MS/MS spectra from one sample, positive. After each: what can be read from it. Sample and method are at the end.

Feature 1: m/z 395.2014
79.0552/0.07(C6H7+) 107.0505/0.57(C7H7O+) 134.0621/0.07 152.0726/0.09 201.1417/0.07(C10H21N2S+) 212.1092/0.04(C11H18NOS+) 214.1111/0.04 229.1363/0.68(C11H21N2OS+) 271.1228/0.04 271.1478/0.08(C13H23N2O2S+)
273.1267/0.08(C12H21N2O3S+) 288.1502/0.13 289.1580/1.00(C13H25N2O3S+) 395.2000/0.95(C20H31N2O4S+ (precursor))
Result: Ion formula probably C20H31N2O4S+. Confidence 0.73. RT = 6.2 min

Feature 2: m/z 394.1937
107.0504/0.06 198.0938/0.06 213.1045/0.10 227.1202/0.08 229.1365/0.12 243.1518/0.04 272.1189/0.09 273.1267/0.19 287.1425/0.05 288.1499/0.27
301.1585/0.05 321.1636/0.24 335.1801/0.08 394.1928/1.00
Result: Fragments with one fitting formula: 107.0504 C7H7O+. No confident formula. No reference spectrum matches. RT = 6.2 min

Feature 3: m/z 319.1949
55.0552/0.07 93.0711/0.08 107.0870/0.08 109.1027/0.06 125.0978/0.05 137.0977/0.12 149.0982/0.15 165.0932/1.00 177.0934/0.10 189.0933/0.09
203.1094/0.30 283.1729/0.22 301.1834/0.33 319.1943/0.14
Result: Mass differences fit H2O to 301.1834, 2 H2O to 283.1729. Fragments with one fitting formula: 93.0711 C7H9+, 55.0552 C4H7+. Formula candidates: C16H31O4S+ (77% of fragment height). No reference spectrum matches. RT = 6.2 min

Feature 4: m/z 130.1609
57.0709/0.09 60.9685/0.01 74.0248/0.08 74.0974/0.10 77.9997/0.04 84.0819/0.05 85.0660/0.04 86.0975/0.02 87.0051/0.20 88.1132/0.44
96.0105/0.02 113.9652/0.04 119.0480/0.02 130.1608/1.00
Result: Mass differences fit C3H6 to 88.1132, C4H8 to 74.0974. Fragments with one fitting formula: 88.1132 C5H14N+, 74.0974 C4H12N+, 57.0709 C4H9+. No confident formula. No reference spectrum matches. RT = 6.2 min

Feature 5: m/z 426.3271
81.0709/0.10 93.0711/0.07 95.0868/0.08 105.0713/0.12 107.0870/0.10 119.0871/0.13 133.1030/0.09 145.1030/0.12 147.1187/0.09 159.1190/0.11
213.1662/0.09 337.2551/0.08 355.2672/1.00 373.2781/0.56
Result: Fragments with one fitting formula: 95.0868 C7H11+, 93.0711 C7H9+, 81.0709 C6H9+. No confident formula. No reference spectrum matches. RT = 6.2 min

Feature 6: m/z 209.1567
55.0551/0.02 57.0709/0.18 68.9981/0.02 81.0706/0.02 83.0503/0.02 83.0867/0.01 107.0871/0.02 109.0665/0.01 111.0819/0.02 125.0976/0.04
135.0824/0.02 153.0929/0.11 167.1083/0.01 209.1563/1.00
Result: Mass differences fit C4H8 to 153.0929. Fragments with one fitting formula: 83.0867 C6H11+, 83.0503 C5H7O+. No confident formula. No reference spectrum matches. RT = 6.2 min

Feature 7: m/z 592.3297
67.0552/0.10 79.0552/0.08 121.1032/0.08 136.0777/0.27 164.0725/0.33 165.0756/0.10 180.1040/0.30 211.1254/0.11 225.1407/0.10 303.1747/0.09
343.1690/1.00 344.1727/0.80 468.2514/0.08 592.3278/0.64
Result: Fragments with one fitting formula: 79.0552 C6H7+, 67.0552 C5H7+. No confident formula. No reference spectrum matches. RT = 6.2 min

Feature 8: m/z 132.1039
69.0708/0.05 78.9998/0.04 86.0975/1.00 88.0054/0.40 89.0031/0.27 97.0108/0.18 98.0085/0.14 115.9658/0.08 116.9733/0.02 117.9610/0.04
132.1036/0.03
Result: Mass differences fit CH2O2 to 86.0975. Fragments with one fitting formula: 86.0975 C5H12N+. Possible markers: 86.0975 (leucine or isoleucine immonium). No confident formula. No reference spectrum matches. RT = 6.3 min

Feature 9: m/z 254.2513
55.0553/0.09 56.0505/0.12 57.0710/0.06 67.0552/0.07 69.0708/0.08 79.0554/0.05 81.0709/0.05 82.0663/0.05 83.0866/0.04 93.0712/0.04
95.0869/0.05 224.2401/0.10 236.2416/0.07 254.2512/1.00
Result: Mass differences fit H2O to 236.2416, CH2O to 224.2401. Fragments with one fitting formula: 95.0869 C7H11+. No confident formula. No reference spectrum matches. RT = 6.3 min

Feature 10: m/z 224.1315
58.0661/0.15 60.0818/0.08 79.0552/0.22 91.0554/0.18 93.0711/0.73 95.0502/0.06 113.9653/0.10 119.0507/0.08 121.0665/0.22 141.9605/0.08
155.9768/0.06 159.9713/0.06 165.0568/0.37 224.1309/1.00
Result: Mass differences fit C3H9N to 165.0568. Formula candidates: C9H22NO3S+ (62% of fragment height). Assuming C9H22NO3S+: fragments: 165.0568 C6H13O3S+, 95.0502 C6H7O+, 93.0711 C7H9+, 91.0554 C7H7+, 79.0552 C6H7+, 60.0818 C3H10N+, 58.0661 C3H8N+. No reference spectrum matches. RT = 6.3 min

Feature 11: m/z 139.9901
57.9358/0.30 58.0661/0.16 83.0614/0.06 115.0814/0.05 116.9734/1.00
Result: Reads as inorganic or metal-containing ion. Confidence 0.80. RT = 6.3 min

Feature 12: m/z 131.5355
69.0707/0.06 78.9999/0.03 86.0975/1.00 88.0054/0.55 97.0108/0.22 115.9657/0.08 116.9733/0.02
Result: No confident formula. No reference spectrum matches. RT = 6.3 min

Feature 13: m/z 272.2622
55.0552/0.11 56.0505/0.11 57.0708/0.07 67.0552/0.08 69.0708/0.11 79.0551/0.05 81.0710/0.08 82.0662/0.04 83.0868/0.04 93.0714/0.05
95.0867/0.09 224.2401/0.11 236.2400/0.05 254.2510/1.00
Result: Mass differences fit H2O to 254.2510. Fragments with one fitting formula: 69.0708 C5H9+, 67.0552 C5H7+, 57.0708 C4H9+, 56.0505 C3H6N+, 55.0552 C4H7+. No confident formula. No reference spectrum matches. RT = 6.3 min

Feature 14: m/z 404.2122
69.0344/0.13(C4H5O+) 83.0502/0.05(C5H7O+) 85.0294/0.04 91.0554/0.04(C7H7+) 93.0711/0.20(C7H9+) 95.0869/0.03 105.0713/1.00(C8H9+) 111.0453/0.04 121.0664/0.35 129.0561/0.05
147.0670/0.04(C7H7N4+) 267.1260/0.05 351.2570/0.05 387.1820/0.04
Result: Tentatively Prazobind, COc1cc2nc(N3CCN(C(=O)C4=CC5C=CC4CC5)CC3)nc(N)c2cc1OC or a related isomer (C23H27N5O3, [M+H-H2O]+). A better scan would help confirm this. Confidence 0.65. RT = 6.3 min.
Structure candidates for C23H27N5O3 [M+H-H2O]+, most likely first: 0.30 Prazobind, COc1cc2nc(N3CCN(C(=O)C4=CC5C=CC4CC5)CC3)nc(N)c2cc1OC; 0.70 something else

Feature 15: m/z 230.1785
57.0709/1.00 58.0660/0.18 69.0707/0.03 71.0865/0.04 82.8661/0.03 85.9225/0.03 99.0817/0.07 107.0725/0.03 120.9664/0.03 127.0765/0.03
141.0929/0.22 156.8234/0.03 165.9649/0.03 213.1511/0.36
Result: Mass differences fit NH3 to 213.1511. No confident formula. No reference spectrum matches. RT = 6.3 min

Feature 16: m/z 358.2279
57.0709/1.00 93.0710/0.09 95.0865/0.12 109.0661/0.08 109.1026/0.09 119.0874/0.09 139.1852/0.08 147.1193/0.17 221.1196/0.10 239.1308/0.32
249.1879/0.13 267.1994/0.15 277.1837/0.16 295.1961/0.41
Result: Fragments with one fitting formula: 109.0661 C7H9O+, 95.0865 C7H11+, 93.0710 C7H9+, 57.0709 C4H9+. No confident formula. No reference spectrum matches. RT = 6.3 min

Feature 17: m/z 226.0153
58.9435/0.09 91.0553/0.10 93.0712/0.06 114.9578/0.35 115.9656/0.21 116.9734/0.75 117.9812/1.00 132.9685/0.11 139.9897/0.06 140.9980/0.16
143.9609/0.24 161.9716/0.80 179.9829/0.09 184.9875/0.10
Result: Reads as inorganic or metal-containing ion. Confidence 0.80. RT = 6.3 min

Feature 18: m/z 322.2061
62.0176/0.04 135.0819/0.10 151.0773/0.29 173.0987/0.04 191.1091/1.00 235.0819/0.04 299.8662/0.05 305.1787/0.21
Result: Mass differences fit NH3 to 305.1787. Formula candidates: C15H32NO4S+ (59% of fragment height). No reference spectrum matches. RT = 6.4 min

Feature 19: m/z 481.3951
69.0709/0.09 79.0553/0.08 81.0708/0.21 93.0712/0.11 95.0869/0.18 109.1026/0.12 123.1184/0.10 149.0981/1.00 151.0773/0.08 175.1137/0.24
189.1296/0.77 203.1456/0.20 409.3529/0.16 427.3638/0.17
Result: Mass differences fit 3 H2O to 427.3638. Fragments with one fitting formula: 95.0869 C7H11+, 93.0712 C7H9+, 81.0708 C6H9+, 79.0553 C6H7+, 69.0709 C5H9+. No confident formula. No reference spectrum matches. RT = 6.4 min

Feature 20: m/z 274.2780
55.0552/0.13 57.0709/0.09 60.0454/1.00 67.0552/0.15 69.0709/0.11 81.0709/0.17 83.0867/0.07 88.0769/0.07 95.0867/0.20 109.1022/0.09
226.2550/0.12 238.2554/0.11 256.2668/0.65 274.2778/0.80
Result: Mass differences fit H2O to 256.2668, 2 H2O to 238.2554. Fragments with one fitting formula: 69.0709 C5H9+, 67.0552 C5H7+, 60.0454 C2H6NO+, 57.0709 C4H9+, 55.0552 C4H7+. No confident formula. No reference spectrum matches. RT = 6.4 min

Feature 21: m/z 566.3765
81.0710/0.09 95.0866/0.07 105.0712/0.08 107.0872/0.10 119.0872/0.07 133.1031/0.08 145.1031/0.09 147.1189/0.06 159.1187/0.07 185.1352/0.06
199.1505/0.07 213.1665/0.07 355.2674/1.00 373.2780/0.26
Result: Fragments with one fitting formula: 105.0712 C8H9+, 95.0866 C7H11+, 81.0710 C6H9+. No confident formula. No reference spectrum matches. RT = 6.4 min

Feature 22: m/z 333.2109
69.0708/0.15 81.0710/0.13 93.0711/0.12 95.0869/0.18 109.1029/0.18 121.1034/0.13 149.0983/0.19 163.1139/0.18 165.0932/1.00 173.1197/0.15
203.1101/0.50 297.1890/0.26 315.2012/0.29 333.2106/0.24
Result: Mass differences fit H2O to 315.2012, 2 H2O to 297.1890. Fragments with one fitting formula: 95.0869 C7H11+, 93.0711 C7H9+, 81.0710 C6H9+, 69.0708 C5H9+. Formula candidates: C17H33O4S+ (82% of fragment height). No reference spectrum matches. RT = 6.4 min

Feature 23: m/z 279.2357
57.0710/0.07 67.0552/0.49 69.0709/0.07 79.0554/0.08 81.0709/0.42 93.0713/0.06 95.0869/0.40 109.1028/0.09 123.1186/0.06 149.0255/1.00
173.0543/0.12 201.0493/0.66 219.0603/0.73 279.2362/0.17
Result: Fragments with one fitting formula: 79.0554 C6H7+, 69.0709 C5H9+, 67.0552 C5H7+, 57.0710 C4H9+. No confident formula. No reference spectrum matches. RT = 6.5 min

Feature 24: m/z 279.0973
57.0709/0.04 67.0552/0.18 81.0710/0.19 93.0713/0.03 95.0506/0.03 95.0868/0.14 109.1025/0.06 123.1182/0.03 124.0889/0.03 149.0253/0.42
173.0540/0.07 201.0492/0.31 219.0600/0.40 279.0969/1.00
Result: Mass differences fit C6H6 to 201.0492. Fragments with one fitting formula: 109.1025 C8H13+, 95.0868 C7H11+, 81.0710 C6H9+, 67.0552 C5H7+, 57.0709 C4H9+. No confident formula. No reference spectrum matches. RT = 6.5 min

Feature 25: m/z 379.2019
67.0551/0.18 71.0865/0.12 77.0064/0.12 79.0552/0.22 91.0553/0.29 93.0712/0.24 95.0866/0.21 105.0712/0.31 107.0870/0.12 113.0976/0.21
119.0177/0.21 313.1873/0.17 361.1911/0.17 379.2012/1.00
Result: Mass differences fit H2O to 361.1911. Formula candidates: C21H26F3N2O+ (90% of fragment height). If right, neutral C21H25F3N2O, [M+H]+. Assuming C21H26F3N2O+: fragment formulas: 361.1911 C21H24F3N2+, 313.1873 C17H24F3N2+, 107.0870 C5H12FO+, 95.0866 C7H11+, 71.0865 C5H11+, 67.0551 C5H7+. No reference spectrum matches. RT = 6.5 min

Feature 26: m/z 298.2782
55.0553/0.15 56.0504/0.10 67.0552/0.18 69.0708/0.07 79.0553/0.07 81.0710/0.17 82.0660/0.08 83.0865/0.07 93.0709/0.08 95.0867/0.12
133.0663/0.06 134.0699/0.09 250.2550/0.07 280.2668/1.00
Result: Mass differences fit H2O to 280.2668. Fragments with one fitting formula: 95.0867 C7H11+, 93.0709 C7H9+, 83.0865 C6H11+, 82.0660 C5H8N+, 81.0710 C6H9+, 79.0553 C6H7+, 69.0708 C5H9+, 67.0552 C5H7+, 56.0504 C3H6N+, 55.0553 C4H7+. No confident formula. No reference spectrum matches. RT = 6.5 min

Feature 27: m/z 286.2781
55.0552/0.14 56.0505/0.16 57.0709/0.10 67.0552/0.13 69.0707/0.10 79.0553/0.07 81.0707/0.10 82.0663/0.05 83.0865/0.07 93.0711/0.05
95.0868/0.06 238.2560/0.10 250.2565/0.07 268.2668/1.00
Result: Mass differences fit H2O to 268.2668. Fragments with one fitting formula: 83.0865 C6H11+, 81.0707 C6H9+, 79.0553 C6H7+, 69.0707 C5H9+, 67.0552 C5H7+, 57.0709 C4H9+, 56.0505 C3H6N+, 55.0552 C4H7+. No confident formula. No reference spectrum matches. RT = 6.5 min

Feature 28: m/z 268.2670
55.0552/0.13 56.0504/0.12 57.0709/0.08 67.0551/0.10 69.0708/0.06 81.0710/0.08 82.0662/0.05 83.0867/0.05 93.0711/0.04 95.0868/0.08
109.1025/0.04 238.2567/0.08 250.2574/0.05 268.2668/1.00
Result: Mass differences fit H2O to 250.2574, CH2O to 238.2567. Fragments with one fitting formula: 109.1025 C8H13+, 95.0868 C7H11+, 67.0551 C5H7+, 57.0709 C4H9+, 56.0504 C3H6N+, 55.0552 C4H7+. No confident formula. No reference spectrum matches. RT = 6.5 min

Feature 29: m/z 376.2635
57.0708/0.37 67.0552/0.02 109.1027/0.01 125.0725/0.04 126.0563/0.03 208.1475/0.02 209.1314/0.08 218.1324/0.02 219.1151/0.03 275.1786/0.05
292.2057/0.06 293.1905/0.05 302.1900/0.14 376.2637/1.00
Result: Fragments with one fitting formula: 126.0563 C6H8NO2+, 57.0708 C4H9+. No confident formula. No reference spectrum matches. RT = 6.5 min

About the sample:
Sample origin: Mus musculus
Instrument: Q Exactive
Data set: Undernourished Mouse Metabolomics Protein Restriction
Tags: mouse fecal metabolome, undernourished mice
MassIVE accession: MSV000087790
